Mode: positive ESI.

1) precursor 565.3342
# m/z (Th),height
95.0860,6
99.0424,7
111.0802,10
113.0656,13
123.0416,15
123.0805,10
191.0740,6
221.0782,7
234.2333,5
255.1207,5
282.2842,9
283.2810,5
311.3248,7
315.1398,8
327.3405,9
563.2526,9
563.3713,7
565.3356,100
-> Small ions: 95.0860 C7H11+. RT 9.7 min.

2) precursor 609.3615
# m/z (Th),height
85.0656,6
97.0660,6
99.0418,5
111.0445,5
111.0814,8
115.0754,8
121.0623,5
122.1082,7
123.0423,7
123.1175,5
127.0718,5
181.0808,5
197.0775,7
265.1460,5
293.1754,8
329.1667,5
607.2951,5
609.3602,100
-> Tentative composition C31H54NaO10+. This scan alone may not settle the call. RT 9.7 min.
Fragment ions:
- 609.3602 C31H54NaO10+ precursor
- 293.1754 C17H25O4+
- 197.0775 C8H14NaO4+
- 123.1175 C9H15+
- 123.0423 C5H8NaO2+
- 121.0623 C6H10NaO+
- 115.0754 C6H11O2+
- 111.0814 C7H11O+
- 111.0445 C6H7O2+
- 99.0418 C3H8NaO2+
- 85.0656 C5H9O+

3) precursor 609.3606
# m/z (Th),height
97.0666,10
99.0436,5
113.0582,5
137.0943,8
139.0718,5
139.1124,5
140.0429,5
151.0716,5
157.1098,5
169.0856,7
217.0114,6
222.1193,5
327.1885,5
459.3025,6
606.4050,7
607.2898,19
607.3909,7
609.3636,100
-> Tentative composition C31H54NaO10+. This scan alone may not settle the call. RT 9.6 min.

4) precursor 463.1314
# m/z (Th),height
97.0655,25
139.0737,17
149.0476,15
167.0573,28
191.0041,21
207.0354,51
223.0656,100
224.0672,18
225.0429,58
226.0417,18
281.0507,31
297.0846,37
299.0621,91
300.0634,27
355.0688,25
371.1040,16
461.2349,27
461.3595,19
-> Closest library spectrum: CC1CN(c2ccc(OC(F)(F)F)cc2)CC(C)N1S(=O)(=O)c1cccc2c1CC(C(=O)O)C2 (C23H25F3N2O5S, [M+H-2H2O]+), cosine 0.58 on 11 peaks; too weak to name it. Small ions: 97.0655 C6H9O+. RT 9.5 min.

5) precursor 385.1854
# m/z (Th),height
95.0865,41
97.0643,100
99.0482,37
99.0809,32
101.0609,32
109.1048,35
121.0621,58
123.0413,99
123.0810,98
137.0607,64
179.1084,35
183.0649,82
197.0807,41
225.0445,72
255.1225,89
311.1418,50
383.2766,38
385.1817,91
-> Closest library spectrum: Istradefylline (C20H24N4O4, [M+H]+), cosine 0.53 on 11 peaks; too weak to name it. Small ions: 137.0607 C8H9O2+, 123.0810 C8H11O+, 101.0609 C5H9O2+, 99.0809 C6H11O+, 95.0865 C7H11+. RT 9.7 min.

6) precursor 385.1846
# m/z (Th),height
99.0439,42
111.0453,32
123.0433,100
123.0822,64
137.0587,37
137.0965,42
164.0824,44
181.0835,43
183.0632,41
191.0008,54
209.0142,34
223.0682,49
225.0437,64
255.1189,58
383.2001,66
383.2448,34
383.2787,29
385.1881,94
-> Tentative composition C19H29O8+. This scan alone may not settle the call. RT 9.6 min.

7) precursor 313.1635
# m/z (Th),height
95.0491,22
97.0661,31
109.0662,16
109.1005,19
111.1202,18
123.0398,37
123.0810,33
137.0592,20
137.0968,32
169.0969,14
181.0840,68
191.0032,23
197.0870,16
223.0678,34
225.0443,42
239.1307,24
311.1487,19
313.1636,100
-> Tentative composition C14H26NaO6+. This spectrum alone may not be enough to confirm it. RT 9.6 min.

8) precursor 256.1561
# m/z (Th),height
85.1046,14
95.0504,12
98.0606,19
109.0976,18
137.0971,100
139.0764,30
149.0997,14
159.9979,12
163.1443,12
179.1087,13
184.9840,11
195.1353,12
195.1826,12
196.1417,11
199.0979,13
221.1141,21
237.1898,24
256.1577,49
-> Tentative composition C13H22NO4+. This scan alone may not settle the call. Much of the strong signal is not assigned to this ion. RT 9.5 min.

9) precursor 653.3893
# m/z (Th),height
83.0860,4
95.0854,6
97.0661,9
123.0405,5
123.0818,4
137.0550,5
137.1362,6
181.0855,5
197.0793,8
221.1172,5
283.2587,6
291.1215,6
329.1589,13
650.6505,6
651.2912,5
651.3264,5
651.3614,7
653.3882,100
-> Tentative composition C35H57O11+. RT 9.6 min.

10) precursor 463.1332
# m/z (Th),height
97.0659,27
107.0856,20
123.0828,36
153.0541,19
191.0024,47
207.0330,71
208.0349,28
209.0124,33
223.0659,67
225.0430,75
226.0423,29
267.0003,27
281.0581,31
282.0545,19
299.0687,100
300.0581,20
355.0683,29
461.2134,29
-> Tentative composition C23H22F3N2O3S+. RT 9.5 min.
Fragment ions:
- 355.0683 C19H10F3N2O2+
- 282.0545 C17H7F3N+
- 223.0659 C14H8FN2+
- 123.0828 C5H12FO2+
- 107.0856 C8H11+
- 97.0659 C6H9O+

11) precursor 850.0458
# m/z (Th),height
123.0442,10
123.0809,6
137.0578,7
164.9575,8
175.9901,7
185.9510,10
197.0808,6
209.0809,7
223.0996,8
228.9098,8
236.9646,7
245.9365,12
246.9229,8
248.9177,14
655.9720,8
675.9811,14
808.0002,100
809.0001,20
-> Neutral losses: C3H6 to 808.0002. Small ions: 123.0809 C8H11O+. RT 9.5 min.

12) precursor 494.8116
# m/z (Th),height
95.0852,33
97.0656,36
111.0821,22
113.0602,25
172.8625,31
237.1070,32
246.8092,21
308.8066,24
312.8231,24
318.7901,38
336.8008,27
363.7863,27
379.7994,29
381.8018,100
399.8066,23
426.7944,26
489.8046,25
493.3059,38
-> Small ions: 113.0602 C6H9O2+, 97.0656 C6H9O+, 95.0852 C7H11+. RT 9.6 min.

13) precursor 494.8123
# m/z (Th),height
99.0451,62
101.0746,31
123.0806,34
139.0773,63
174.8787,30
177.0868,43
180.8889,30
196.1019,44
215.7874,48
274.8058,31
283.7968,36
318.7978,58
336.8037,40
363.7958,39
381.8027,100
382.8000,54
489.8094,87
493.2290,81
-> Small ions: 99.0451 C5H7O2+. RT 9.6 min.

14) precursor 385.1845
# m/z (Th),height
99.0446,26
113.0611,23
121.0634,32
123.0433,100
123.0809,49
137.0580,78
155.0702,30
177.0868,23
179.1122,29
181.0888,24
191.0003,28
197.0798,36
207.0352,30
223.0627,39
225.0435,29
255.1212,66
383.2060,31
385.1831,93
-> Small ions: 123.0809 C8H11O+, 99.0446 C5H7O2+. RT 9.5 min.

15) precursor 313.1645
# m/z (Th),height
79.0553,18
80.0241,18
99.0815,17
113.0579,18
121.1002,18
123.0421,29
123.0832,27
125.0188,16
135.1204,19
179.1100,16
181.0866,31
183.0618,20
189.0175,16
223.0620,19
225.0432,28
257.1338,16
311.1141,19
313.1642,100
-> Tentative composition C16H25O6+. This scan alone may not settle the call. Much of the strong signal is not assigned to this ion. RT 9.7 min.

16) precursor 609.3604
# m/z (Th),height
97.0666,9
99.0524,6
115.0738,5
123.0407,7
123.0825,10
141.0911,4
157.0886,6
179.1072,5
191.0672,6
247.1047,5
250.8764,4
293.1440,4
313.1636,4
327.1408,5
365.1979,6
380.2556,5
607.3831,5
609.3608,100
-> Tentative composition C31H54NaO10+. This scan alone may not settle the call. RT 9.6 min.

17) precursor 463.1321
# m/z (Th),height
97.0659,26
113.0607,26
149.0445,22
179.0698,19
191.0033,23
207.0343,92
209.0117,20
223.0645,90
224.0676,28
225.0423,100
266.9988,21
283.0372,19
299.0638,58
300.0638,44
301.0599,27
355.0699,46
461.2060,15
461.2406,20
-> Tentative composition C23H22F3N2O3S+. RT 9.5 min.
Fragment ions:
- 191.0033 C9H5NO2S+•
- 113.0607 C6H9O2+
- 97.0659 C6H9O+

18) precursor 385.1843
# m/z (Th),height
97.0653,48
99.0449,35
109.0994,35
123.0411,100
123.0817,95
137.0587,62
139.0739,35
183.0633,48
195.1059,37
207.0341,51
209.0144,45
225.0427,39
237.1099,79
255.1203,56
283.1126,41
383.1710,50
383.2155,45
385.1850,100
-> Tentative composition C19H29O8+. This scan alone may not settle the call. RT 9.5 min.

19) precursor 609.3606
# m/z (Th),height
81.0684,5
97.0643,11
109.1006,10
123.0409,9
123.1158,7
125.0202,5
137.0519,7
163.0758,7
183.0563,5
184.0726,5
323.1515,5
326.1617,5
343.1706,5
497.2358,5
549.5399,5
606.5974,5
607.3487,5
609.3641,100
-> Small ions: 109.1006 C8H13+. RT 9.5 min.

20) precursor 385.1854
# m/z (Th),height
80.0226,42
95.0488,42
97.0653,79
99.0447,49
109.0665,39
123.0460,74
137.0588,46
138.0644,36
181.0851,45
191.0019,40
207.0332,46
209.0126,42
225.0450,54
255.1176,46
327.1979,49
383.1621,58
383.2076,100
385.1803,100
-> Small ions: 99.0447 C5H7O2+, 97.0653 C6H9O+. RT 9.5 min.

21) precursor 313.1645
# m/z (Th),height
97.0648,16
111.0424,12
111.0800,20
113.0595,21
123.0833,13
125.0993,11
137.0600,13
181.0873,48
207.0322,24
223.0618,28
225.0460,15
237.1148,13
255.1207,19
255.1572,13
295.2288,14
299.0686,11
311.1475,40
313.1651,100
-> No annotation. RT 9.5 min.

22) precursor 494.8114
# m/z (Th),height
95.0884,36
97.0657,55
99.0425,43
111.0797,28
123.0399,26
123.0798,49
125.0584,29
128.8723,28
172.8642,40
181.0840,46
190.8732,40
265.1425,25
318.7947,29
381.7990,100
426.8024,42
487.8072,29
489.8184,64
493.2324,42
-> Small ions: 97.0657 C6H9O+. RT 9.6 min.

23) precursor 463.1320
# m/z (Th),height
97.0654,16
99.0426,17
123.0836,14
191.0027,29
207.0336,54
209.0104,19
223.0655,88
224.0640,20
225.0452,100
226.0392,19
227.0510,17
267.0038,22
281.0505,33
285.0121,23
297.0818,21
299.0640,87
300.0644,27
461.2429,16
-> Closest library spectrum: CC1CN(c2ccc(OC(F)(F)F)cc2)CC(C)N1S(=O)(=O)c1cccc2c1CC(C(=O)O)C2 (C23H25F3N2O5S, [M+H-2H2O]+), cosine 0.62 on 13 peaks; too weak to name it. Small ions: 97.0654 C6H9O+. RT 9.5 min.

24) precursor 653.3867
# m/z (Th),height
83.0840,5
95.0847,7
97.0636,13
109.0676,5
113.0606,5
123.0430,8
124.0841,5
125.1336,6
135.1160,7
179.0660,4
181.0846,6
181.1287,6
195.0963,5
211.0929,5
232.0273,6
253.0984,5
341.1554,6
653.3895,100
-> Small ions: 125.1336 C9H17+, 113.0606 C6H9O2+. RT 9.7 min.

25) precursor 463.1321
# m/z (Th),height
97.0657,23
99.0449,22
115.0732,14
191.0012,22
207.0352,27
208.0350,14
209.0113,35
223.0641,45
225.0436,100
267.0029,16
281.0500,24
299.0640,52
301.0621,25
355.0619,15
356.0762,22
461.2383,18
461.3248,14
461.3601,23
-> Small ions: 99.0449 C5H7O2+, 97.0657 C6H9O+. RT 9.7 min.

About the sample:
Organism: Eggerthella lenta
MS platform: maXis
Preparation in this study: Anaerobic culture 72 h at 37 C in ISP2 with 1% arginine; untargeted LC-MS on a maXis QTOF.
Strain: ATCC25559
Method: maXis
Time: 72 h
Medium: ISP2 with 1% arginine
Setting: anaerobic, 37 C
Title: UCSF E lenta cultures of 30 isolates
Tags: culture
